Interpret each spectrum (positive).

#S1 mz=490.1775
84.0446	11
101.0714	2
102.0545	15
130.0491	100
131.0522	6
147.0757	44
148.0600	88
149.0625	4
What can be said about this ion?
Reads as magnesium adduct ion (MgC17H30N4O11+). Estimated probability 0.56. Eluted at 0.3 min.

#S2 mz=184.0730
86.0974	10	C5H12N+
87.1019	7
91.0561	13
92.0590	8
95.0526	8
98.9833	100	H4O4P+
103.0537	4
104.1088	14
107.0474	5
108.0551	6
116.9990	7
117.0604	4
119.0485	27
119.0741	5
120.0570	7
123.0433	4
124.0475	7
124.9990	92	C2H6O4P+
130.0121	5
136.0779	13
150.0519	6
184.0709	15
Which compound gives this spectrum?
Ion formula C5H15NO4P+; adduct and structure open. This scan alone may not settle the call. Estimated probability 0.97. Eluted at 0.4 min.

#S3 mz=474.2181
86.0964	24	C5H12N+
91.0386	3
97.0301	5
115.0857	2
116.0374	5
127.0380	4
132.0727	3
132.1013	100	C6H14NO2+
133.0612	4
133.1044	5
134.0514	3
145.0494	9	C6H9O4+
146.0508	3
163.0617	13
170.0207	2
Identity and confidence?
Best ion formula, uncertain: C18H36NO13+. Another ion of the same compound would help confirm this. Estimated probability 0.62. Eluted at 0.4 min.

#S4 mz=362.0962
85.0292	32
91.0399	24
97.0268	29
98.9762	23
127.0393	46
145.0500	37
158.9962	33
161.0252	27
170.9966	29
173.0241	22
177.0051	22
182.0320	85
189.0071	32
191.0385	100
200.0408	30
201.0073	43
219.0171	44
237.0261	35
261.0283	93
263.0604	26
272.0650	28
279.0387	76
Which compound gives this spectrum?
Losses from the precursor: C6H12O6 to 182.0320. Fragments with one fitting formula: 127.0393 C6H7O3+, 85.0292 C4H5O2+. No confident formula. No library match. Eluted at 0.4 min.

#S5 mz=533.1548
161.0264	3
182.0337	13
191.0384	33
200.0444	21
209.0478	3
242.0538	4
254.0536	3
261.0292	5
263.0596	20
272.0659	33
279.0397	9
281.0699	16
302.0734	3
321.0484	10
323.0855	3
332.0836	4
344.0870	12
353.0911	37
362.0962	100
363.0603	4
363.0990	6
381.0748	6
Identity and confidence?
Losses from the precursor: C6H12O6 to 353.0911. Candidate ion formulas, none certain: C20H29N4O11S+ (95% of fragment height). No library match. Eluted at 0.4 min.

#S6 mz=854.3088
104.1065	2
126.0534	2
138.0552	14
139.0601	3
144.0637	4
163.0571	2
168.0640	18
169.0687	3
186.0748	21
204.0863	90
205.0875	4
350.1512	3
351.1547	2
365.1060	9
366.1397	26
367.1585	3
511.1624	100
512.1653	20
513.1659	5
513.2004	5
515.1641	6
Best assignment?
Best ion formula, uncertain: C32H56NO25+. This scan alone may not settle the call. Eluted at 0.6 min.

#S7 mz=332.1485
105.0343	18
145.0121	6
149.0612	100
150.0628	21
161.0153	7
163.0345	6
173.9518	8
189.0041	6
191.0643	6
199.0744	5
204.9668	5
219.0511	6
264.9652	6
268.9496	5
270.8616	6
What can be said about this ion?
Ion formula C18H22NO5+; adduct and structure open. This scan alone may not settle the call. Some main peaks are unassigned, so the spectrum may be mixed. Eluted at 1.4 min.

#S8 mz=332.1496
105.0326	18	C7H5O+ benzoyl
106.0413	6
148.0109	5
149.0595	100	C9H9O2+ (piece *CCOC(=O)c1ccccc1)
150.0639	8
183.9095	5
199.0602	5	C9H11O5+
205.0445	4
239.0168	5
247.0833	4
260.9436	4
278.9384	4
285.1791	6
293.1631	5
313.2048	5
314.8730	5
Annotation?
Diethylene glycol dibenzoate, O=C(OCCOCCOC(=O)c1ccccc1)c1ccccc1; C18H18O5, [M+NH4]+. No standard was run. Class: Benzene and substituted derivatives. This scan alone may not settle the call. Estimated probability 0.91. Eluted at 1.9 min.
Structure candidates for C18H18O5 [M+NH4]+, most likely first: Diethylene glycol dibenzoate, O=C(OCCOCCOC(=O)c1ccccc1)c1ccccc1 (91%); not listed (9%)

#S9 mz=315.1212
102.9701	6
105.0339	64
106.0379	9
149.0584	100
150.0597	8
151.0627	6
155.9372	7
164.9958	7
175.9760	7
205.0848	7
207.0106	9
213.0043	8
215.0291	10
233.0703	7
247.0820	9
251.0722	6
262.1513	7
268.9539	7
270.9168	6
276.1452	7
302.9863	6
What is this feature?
Ion formula C18H19O5+; adduct and structure open. This scan alone may not settle the call. Eluted at 3.4 min.

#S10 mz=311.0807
92.0495	9	C6H6N+ (piece *c1ccc(N)cc1)
108.0444	38	C6H6NO+
109.0466	4
124.0504	2
127.0491	4
141.0529	7
154.0608	15	C6H8N3O2+ (piece *Nc1cc(OC)nc(OC)n1)
155.0680	7
156.0108	23	C6H6NO2S+ (piece *S(=O)(=O)c1ccc(N)cc1)
156.0764	100	C6H10N3O2+ (piece *Nc1cc(OC)nc(OC)n1)
157.0137	2
157.0480	3
157.0793	9
173.0578	15	C9H7N3O+•
218.0228	9	C6H8N3O4S+ (piece *S(=O)(=O)Nc1cc(OC)nc(OC)n1)
230.0794	8
245.1028	15	C12H13N4O2+
246.1050	2
311.0807	15	C12H15N4O4S+ precursor
Identity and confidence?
Likely Sulfadimethoxine, COc1cc(NS(=O)(=O)c2ccc(N)cc2)nc(OC)n1 (C12H14N4O4S, [M+H]+). Class: Benzene and substituted derivatives. Estimated probability 0.78. Eluted at 3.8 min.
Structure candidates for C12H14N4O4S [M+H]+, most likely first: Sulfadimethoxine, COc1cc(NS(=O)(=O)c2ccc(N)cc2)nc(OC)n1 (78%); sulphamoprine, COc1cc(OC)nc(NS(=O)(=O)c2ccc(N)cc2)n1 (9%); Sulfadoxine, COc1ncnc(NS(=O)(=O)c2ccc(N)cc2)c1OC (5%); not listed (8%)

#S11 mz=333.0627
95.0511	5
105.0329	44	C7H5O+
149.0592	100	C9H9O2+
150.0655	13
154.0585	5	C4H9N3NaO2+
173.0732	7
180.9812	6
187.1531	6
197.0136	5
209.0693	4	C11H10N2NaO+
215.0122	6	C7H7N2O4S+
222.0088	6
231.9528	6
233.0583	5	C8H13N2O4S+
235.0481	5
243.1029	5
263.0803	5
291.8829	5
313.1944	6
331.1673	4
331.2103	22
333.0641	57	C12H14N4NaO4S+ precursor
What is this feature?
[M+Na]+ of C12H14N4O4S; best candidate, uncertain: Sulfadimethoxine, COc1cc(NS(=O)(=O)c2ccc(N)cc2)nc(OC)n1. Another ion of the same compound would help confirm this. Estimated probability 0.52. Eluted at 3.9 min.

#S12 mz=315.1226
84.9626	5
105.0345	37	C7H5O+
115.9979	5
144.0873	8
149.0592	100	C9H9O2+
149.0850	5
150.0627	16
153.9216	7
186.9433	6
204.9821	8
209.9172	5
214.9154	5
219.0857	6
229.0837	5
231.0986	8
231.9362	6
237.9219	5
247.0912	5
271.0438	6
279.1301	5
291.0456	5
313.2022	14
What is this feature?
[M+H]+ of C18H18O5; best candidate, uncertain: Diethylene glycol dibenzoate, O=C(OCCOCCOC(=O)c1ccccc1)c1ccccc1. This scan alone may not settle the call. Estimated probability 0.57. Eluted at 4.7 min.
Structure candidates for C18H18O5 [M+H]+, most likely first: Diethylene glycol dibenzoate, O=C(OCCOCCOC(=O)c1ccccc1)c1ccccc1 (57%); 2-[2-(2-benzoyloxyethoxy)ethyl]benzoic acid, O=C(OCCOCCc1ccccc1C(=O)O)c1ccccc1 (4%); not listed (39%)

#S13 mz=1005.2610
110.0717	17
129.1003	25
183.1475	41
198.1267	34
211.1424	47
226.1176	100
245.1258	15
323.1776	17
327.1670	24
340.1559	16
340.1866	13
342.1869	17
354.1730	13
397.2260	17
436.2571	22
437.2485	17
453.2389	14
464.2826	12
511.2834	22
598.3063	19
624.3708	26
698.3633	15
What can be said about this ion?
No confident formula. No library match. Eluted at 4.9 min.

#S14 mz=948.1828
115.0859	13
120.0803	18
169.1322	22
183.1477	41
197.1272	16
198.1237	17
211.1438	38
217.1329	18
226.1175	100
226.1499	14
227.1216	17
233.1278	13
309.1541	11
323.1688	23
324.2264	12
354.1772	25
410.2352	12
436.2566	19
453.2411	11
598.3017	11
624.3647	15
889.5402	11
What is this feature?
Fragments with one fitting formula: 120.0803 C8H10N+, 115.0859 C5H11N2O+. Often a marker: 120.0803 (phenylalanine immonium); isomers are possible. No confident formula. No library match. Eluted at 5.0 min.

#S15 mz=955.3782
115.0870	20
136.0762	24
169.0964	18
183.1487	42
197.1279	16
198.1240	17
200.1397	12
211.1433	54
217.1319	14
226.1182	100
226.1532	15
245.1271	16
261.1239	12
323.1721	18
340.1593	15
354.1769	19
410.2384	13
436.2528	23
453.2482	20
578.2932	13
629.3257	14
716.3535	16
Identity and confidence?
Fragments with one fitting formula: 136.0762 C8H10NO+, 115.0870 C5H11N2O+. Often a marker: 136.0762 (tyrosine immonium); isomers are possible. No confident formula. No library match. Eluted at 5.0 min.

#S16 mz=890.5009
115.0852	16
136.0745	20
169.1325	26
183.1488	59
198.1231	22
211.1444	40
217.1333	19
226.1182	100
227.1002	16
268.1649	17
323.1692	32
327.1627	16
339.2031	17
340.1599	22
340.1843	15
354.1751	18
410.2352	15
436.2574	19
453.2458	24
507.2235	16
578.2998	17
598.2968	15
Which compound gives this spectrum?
No confident formula. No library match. Eluted at 5.0 min.

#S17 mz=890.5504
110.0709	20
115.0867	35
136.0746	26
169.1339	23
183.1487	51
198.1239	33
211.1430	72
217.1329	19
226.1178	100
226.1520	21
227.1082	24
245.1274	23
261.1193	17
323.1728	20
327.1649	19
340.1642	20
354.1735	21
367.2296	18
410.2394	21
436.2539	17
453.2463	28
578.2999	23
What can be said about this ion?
Fragments with one fitting formula: 169.1339 C9H17N2O+, 115.0867 C5H11N2O+, 110.0709 C5H8N3+. Often a marker: 110.0709 (histidine immonium); isomers are possible. No confident formula. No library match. Eluted at 5.0 min.

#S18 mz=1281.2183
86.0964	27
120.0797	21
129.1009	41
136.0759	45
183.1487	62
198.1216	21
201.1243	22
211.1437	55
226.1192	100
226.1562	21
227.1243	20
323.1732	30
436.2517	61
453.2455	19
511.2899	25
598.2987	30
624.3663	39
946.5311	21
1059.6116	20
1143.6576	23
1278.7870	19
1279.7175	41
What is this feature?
Fragments with one fitting formula: 136.0759 C8H10NO+, 86.0964 C5H12N+. Often a marker: 136.0759 (tyrosine immonium), 86.0964 (leucine or isoleucine immonium); isomers are possible. No confident formula. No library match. Eluted at 5.1 min.

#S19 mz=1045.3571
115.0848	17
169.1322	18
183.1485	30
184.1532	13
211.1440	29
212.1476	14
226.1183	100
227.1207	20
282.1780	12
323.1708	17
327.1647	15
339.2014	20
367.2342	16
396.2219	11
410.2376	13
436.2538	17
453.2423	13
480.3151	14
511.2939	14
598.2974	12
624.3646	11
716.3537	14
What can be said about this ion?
No confident formula. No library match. Eluted at 5.1 min.

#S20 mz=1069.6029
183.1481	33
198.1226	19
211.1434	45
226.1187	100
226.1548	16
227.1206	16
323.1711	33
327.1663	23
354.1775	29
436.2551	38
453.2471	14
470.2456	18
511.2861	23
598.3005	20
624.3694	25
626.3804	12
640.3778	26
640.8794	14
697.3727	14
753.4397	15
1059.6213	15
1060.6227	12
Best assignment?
No confident formula. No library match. Eluted at 5.1 min.

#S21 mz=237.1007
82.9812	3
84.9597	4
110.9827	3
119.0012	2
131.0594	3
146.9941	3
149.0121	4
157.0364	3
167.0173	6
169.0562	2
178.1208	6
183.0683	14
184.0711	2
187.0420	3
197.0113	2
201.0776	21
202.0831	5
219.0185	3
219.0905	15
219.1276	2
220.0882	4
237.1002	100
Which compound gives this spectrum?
Losses from the precursor: H2O to 219.0905, 3 H2O to 183.0683. No confident formula. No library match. Eluted at 5.2 min.

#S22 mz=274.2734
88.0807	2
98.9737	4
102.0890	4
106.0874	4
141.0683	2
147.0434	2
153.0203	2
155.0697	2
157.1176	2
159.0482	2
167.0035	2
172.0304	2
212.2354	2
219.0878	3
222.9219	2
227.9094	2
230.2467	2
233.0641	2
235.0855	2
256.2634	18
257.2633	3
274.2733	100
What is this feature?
Best ion formula, uncertain: C16H36NO2+. Eluted at 5.3 min.

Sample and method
Sample origin: Homo sapiens
Mass spectrometer: maXis
Sample metadata: clinical group: healthy; extract: methanol-water (4:1); material: breast milk; method: positive ESI, C18 RP-UPLC, maXis Impact, 5 uL injection
